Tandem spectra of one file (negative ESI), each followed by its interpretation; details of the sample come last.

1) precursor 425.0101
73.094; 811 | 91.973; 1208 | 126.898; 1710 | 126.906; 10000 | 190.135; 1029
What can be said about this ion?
Reads as inorganic or metal-containing ion. Confidence 0.65. Retention time: 3.3 min. Energy setting: 53.

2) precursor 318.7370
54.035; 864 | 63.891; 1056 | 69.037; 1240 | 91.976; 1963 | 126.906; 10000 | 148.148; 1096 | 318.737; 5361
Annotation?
Reads as inorganic or metal-containing ion. Confidence 0.65. Retention time: 3.3 min. Energy setting: 53.

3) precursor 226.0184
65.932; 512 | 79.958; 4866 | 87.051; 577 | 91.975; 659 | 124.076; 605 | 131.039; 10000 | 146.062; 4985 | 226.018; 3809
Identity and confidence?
Likely calcium adduct ion: CaC11H8NO2-. Confidence 0.77. Retention time: 3.3 min. Energy setting: 53.

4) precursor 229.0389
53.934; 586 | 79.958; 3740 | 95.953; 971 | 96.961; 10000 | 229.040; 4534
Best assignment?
Likely calcium adduct ion: CaC8H13O5-. Confidence 0.87. Retention time: 3.3 min. Energy setting: 53.

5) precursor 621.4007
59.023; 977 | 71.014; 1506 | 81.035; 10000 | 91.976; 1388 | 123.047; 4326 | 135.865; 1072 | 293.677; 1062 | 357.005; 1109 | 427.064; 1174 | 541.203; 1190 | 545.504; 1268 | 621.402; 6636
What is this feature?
No confident match or formula. Retention time: 3.4 min. Energy setting: 53.

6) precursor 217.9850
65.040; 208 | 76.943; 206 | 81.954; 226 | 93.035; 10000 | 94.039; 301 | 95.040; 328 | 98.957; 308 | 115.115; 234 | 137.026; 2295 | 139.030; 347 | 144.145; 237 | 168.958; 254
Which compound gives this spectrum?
Tentative composition C7H5O6S-. What was isolated is the M+1 isotope of that ion. Confidence 0.73. Retention time: 3.4 min. Energy setting: 53.

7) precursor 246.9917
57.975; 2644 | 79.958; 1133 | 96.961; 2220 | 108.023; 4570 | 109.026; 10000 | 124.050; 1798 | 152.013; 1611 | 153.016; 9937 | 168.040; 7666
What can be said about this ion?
C8H7O7S-; most likely C8H8O7S as [M-H]-. No structure assigned. Much of the strong signal is not assigned to this ion. Retention time: 3.4 min. Energy setting: 53.

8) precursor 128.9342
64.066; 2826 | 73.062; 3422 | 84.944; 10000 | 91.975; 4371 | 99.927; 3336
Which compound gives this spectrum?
Reads as inorganic or metal-containing ion. Confidence 0.65. The spectrum may be mixed. Retention time: 3.4 min. Energy setting: 53.

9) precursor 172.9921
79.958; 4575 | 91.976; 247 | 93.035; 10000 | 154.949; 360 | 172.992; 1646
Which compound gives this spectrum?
C6H5O4S-; most likely C6H6O4S as [M-H]-. No structure assigned. Confidence 0.86. Retention time: 3.4 min. Energy setting: 53.
Structure candidates for C6H6O4S [M-H]-, most likely first: O-phenolsulfonic acid, O=S(=O)(O)c1ccccc1O, p=0.20; Phenylsulfate, O=S(=O)(O)Oc1ccccc1, p=0.18; Phenolsulfonic acid, O=S(=O)(O)c1ccc(O)cc1, p=0.09; m-Phenolsulfonic acid, O=S(=O)(O)c1cccc(O)c1, p=0.09; 4-oxocyclohexa-1,5-diene-1-sulfonic acid, O=C1C=CC(S(=O)(=O)O)=CC1, p=0.08; not listed, p=0.36
Annotated peaks: 172.992 C6H5O4S- (precursor); 93.035 C6H5O-

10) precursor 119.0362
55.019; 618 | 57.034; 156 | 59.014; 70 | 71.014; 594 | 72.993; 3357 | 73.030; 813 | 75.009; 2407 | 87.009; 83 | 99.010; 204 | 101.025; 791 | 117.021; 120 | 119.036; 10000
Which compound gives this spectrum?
Precursor loses H2O to 101.025. Retention time: 3.5 min. Energy setting: 53.

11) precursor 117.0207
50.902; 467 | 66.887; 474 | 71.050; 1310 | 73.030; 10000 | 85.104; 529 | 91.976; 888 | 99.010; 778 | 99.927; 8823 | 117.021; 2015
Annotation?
Unassigned. Retention time: 3.5 min. Energy setting: 53.

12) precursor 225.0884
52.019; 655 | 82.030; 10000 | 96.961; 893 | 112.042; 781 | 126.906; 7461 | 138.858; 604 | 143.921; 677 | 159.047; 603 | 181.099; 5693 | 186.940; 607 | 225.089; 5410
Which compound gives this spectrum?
Precursor loses CO2 to 181.099. Retention time: 3.5 min. Energy setting: 53.

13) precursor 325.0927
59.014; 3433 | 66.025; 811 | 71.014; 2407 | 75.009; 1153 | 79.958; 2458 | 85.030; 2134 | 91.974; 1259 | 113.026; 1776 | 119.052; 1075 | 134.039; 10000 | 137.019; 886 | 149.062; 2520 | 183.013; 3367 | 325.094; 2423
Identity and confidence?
Precursor loses C6H8O6 to 149.062. Retention time: 3.5 min. Energy setting: 53.

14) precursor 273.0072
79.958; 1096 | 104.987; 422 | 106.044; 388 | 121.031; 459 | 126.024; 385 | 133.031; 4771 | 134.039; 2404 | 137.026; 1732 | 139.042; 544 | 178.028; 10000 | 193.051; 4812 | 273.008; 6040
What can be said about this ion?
Tentative composition C10H9O7S-. This spectrum alone may not be enough to confirm it. Confidence 0.71. Retention time: 3.5 min. Energy setting: 53.
Structure candidates for C10H10O7S [M-H]-, most likely first: ferulic acid 4-sulfate, COc1cc(C=CC(=O)O)ccc1OS(=O)(=O)O, p=0.15; Isoferulic acid 3-sulfate, COc1ccc(C=CC(=O)O)cc1OS(=O)(=O)O, p=0.03; not listed, p=0.82
Annotated peaks: 273.008 C10H9O7S- (precursor); 193.051 C10H9O4-; 178.028 C9H6O4-•; 137.026 C7H5O3-; 133.031 C8H5O2-

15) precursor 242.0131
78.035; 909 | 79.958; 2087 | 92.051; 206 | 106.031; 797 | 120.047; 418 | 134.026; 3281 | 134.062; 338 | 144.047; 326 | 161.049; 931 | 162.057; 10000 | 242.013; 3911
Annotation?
C9H8NO5S-; most likely C9H9NO5S as [M-H]-. No structure assigned. Class: Organic sulfuric acids and derivatives. Confidence 0.82. Retention time: 3.6 min. Energy setting: 53.
Structure candidates for C9H9NO5S [M-H]-, most likely first: C=CC(=O)Nc1ccc(OS(=O)(=O)O)cc1 (in silico), p=0.15; O=C1CCc2cc(OS(=O)(=O)O)ccc2N1 (in silico), p=0.05; not listed, p=0.80
Annotated peaks: 242.013 C9H8NO5S- (precursor); 162.057 C9H8NO2-; 134.026 C7H4NO2-; 106.031 C6H4NO-; 78.035 C5H4N-

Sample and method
Species: Rattus norvegicus
Acquired on: Thermo Q Exactive Orbitrap
Time: 3 weeks treatment
Health: control (group housed)
Treatment: vehicle (saline)
Material: serum
Sample: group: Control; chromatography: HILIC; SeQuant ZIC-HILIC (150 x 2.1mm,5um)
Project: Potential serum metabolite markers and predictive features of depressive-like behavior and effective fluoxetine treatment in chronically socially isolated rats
